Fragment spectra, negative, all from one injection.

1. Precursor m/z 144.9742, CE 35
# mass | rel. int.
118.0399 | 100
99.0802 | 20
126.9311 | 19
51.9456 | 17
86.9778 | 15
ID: Not annotated. The spectrum may be mixed. Retention 5.1 min.

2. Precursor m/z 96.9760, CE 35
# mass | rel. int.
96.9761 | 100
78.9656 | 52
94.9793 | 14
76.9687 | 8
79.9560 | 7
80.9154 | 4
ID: Likely inorganic or metal-containing ion. The spectrum may be mixed. Retention 5.1 min.

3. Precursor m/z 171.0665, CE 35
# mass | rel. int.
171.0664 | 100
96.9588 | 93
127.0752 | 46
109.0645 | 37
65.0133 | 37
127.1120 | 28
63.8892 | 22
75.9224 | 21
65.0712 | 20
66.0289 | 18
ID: Precursor loses CO2 to 127.0752. Small ions: 127.0752 C7H11O2-, 109.0645 C7H9O-. Retention 5.2 min.

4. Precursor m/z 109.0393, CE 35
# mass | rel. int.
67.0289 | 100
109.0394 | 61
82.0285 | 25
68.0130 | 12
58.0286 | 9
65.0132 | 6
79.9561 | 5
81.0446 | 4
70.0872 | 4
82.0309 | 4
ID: Precursor loses HCN to 82.0285, C2H2O to 67.0289. Small ions: 82.0285 C4H4NO-. Retention 5.2 min.

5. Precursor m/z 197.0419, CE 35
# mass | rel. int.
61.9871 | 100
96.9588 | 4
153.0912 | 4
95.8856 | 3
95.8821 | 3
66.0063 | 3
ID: Likely inorganic or metal-containing ion. A better scan would help confirm this. Retention 5.2 min.

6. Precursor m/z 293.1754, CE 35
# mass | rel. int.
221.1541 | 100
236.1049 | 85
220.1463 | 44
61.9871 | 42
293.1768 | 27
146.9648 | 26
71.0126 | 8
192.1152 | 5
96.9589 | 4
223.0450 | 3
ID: Ion formula C17H25O4-; adduct and structure open. A better scan would help confirm this. Retention 5.3 min.

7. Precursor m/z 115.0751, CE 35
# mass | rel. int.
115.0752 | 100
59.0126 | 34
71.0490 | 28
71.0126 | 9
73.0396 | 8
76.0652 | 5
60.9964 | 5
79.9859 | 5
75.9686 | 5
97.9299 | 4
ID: Precursor loses C4H8 to 59.0126. Small ions: 73.0396 C2H5N2O-, 71.0490 C4H7O-, 71.0126 C3H3O2-. Retention 5.3 min.

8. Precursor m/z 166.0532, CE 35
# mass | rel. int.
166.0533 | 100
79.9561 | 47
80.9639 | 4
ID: Likely inorganic or metal-containing ion. A better scan would help confirm this. Retention 5.4 min.

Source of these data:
MS platform: Q Exactive
Material: marine particulate matter on filter
Method: HILIC negative mode DDA
Time: 48 hours
Setting: Puget Sound seawater, 8 m depth, summer
Dose: 90 nM
Treatment: 13C7,15N-labelled homarine
Latitude and longitude as deposited: 48.15 N, 123.01 W
Study: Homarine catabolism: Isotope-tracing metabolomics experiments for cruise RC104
